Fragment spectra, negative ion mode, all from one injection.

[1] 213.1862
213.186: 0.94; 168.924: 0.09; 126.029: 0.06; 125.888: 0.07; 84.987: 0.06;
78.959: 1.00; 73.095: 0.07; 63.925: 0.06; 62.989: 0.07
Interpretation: Tentative composition C13H25O2-. The spectrum may be mixed. RT = 19.0 min Energy setting: 40.

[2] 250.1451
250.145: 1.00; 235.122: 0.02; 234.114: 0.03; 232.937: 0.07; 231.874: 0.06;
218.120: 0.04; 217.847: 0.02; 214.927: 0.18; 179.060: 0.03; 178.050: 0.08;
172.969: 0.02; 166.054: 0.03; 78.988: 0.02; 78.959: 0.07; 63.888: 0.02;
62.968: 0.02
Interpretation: Tentative composition C14H20NO3-. This spectrum alone may not be enough to confirm it. RT = 19.1 min Energy setting: 40.

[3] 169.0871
169.086: 0.15 "C9H13O3- precursor"; 165.884: 0.05; 150.901: 0.07; 125.097: 1.00 "C8H13O- (loss of CO2)"
Interpretation: C9H13O3-; most likely C9H14O3 as [M-H]-. No structure assigned. (p = 0.90) The spectrum may be mixed. RT = 19.1 min Energy setting: 40.

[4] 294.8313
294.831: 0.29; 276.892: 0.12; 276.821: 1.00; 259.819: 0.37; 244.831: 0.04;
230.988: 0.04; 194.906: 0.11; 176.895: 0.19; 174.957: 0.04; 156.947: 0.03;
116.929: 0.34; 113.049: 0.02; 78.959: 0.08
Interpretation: Likely inorganic or metal-containing ion. (p = 0.80). RT = 19.1 min Energy setting: 40.

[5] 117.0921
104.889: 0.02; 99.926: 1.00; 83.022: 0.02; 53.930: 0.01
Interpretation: Tentative composition C6H13O2-. The spectrum may be mixed. RT = 19.2 min Energy setting: 40.

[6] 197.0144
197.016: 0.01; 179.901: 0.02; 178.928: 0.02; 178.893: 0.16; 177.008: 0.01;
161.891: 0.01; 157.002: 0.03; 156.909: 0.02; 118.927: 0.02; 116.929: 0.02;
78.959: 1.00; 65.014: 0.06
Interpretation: Likely inorganic or metal-containing ion. (p = 0.65) The spectrum may be mixed. RT = 19.2 min Energy setting: 40.

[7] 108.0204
108.021: 0.22 "C4H2N3O- precursor"; 98.750: 0.12; 65.014: 1.00 "C3HN2- (loss of HNCO)"; 54.297: 0.13; 50.869: 0.11
Interpretation: C4H2N3O-; most likely C4H3N3O as [M-H]-. No structure assigned. This scan alone may not settle the call. (p = 0.86). RT = 19.2 min Energy setting: 40.

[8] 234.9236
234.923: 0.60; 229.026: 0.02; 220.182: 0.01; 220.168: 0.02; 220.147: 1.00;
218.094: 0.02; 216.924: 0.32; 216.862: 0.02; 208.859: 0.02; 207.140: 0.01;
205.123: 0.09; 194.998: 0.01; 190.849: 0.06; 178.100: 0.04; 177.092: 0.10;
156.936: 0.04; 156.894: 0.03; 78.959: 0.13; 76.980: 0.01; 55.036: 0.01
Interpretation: Likely inorganic or metal-containing ion. (p = 0.80) The spectrum may be mixed. RT = 19.2 min Energy setting: 40.

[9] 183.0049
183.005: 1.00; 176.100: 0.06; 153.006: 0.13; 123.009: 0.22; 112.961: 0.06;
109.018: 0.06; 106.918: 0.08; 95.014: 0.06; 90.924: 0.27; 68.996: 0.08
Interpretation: C6H3N2O5-; most likely C6H4N2O5 as [M-H]-. No structure assigned. The spectrum may be mixed. RT = 19.3 min Energy setting: 40.

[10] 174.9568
174.957: 0.21 "CH5O6P2- precursor"; 156.946: 1.00 "CH3O5P2- (loss of H2O)"; 78.959: 0.42 "O3P- metaphosphate"
Interpretation: [M-H]- of CH6O6P2, probably Medronic acid, O=P(O)(O)CP(=O)(O)O. Class: Organic phosphonic acids and derivatives. (p = 0.81). RT = 19.3 min Energy setting: 40.
Possible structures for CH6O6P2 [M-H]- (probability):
- Medronic acid, O=P(O)(O)CP(=O)(O)O (81%)
- other (19%)

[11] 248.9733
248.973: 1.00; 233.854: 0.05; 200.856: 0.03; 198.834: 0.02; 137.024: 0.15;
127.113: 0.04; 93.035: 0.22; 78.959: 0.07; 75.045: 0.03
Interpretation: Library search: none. Ranked ion formulas (unconfirmed): C9H7Cl2O4- (score 0.13, explains 64%). The spectrum may be mixed. RT = 19.4 min Energy setting: 40.

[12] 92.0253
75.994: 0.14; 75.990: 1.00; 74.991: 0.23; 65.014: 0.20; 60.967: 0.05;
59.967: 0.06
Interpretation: Tentative composition C4H2N3-. This spectrum alone may not be enough to confirm it. Some main peaks are unassigned, so the spectrum may be mixed. The spectrum may be mixed. RT = 19.4 min Energy setting: 40.

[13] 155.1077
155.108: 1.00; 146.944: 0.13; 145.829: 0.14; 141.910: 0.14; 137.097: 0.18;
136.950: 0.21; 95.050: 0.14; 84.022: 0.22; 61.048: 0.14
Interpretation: C9H15O2-; most likely C9H16O2 as [M-H]-. No structure assigned. RT = 19.4 min Energy setting: 40.

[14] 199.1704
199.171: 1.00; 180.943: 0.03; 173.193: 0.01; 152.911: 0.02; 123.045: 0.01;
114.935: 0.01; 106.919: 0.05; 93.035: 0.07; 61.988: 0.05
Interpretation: Tentative composition C12H23O2-. RT = 19.4 min Energy setting: 40.

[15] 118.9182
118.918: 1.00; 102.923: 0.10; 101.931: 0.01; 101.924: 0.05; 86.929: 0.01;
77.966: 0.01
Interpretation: Likely inorganic or metal-containing ion. This scan alone may not settle the call. (p = 0.78). RT = 19.4 min Energy setting: 40.

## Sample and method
Instrument: Thermo Q Exactive HF-X Orbitrap
Method: negative ion data-dependent MS/MS
Run type: pooled QC
Sample: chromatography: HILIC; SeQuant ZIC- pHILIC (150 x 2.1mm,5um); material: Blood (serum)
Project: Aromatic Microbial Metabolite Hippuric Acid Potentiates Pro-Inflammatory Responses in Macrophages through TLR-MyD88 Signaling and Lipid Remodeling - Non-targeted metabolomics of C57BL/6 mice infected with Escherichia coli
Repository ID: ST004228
